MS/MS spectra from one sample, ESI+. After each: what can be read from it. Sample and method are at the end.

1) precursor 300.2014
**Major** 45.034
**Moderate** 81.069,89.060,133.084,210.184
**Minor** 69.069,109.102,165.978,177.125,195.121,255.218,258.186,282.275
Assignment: Peaks explained: 89.060 C4H9O2+, 45.034 C2H5O+. [M+NH4]+ of C12H26O7, probably Hexaethylene glycol, OCCOCCOCCOCCOCCOCCO.
Possible structures for C12H26O7 [M+NH4]+ (probability): Hexaethylene glycol, OCCOCCOCCOCCOCCOCCO 87%; none of these 13%

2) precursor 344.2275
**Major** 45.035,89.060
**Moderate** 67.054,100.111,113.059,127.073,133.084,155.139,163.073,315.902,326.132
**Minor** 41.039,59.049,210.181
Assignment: Assigned ions: 113.059 C6H9O2+, 89.060 C4H9O2+, 67.054 C5H7+, 59.049 C3H7O+, 41.039 C3H5+. Best ion formula, uncertain: C14H34NO8+.

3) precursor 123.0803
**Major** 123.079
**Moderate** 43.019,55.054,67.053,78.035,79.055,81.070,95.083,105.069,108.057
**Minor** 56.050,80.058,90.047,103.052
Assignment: Losses from the precursor: H2O to 105.069, C2H2O to 81.070. Composition C8H11O+; not identified further.

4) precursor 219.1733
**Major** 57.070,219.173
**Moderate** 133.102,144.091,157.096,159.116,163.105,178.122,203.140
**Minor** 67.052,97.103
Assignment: Best ion formula, uncertain: C15H23O+. A better scan would help confirm this.

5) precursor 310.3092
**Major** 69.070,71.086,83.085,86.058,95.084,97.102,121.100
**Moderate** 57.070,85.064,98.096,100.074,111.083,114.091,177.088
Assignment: Assigned ions: 97.102 C7H13+, 83.085 C6H11+, 71.086 C5H11+, 69.070 C5H9+. Tentatively the lipid FA 20:1 amide (C20H39NO, [M+H]+).

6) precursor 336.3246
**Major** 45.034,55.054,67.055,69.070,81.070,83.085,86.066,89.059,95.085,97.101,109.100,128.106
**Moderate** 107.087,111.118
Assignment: Low-mass fragments fit 95.085 C7H11+, 81.070 C6H9+, 45.034 C2H5O+. No formula scored well. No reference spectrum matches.

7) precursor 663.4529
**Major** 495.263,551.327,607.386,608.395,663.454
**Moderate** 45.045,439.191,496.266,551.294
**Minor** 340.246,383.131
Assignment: Composition C42H64O4P+; not identified further. A better scan would help confirm this.

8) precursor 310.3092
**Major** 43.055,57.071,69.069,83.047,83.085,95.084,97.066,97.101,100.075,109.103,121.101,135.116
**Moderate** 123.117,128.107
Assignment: Tentatively the lipid FA 20:1 amide (C20H39NO, [M+H]+).

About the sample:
Source: Homo sapiens
Mass spectrometer: 6545 Q-TOF LC/MS
Study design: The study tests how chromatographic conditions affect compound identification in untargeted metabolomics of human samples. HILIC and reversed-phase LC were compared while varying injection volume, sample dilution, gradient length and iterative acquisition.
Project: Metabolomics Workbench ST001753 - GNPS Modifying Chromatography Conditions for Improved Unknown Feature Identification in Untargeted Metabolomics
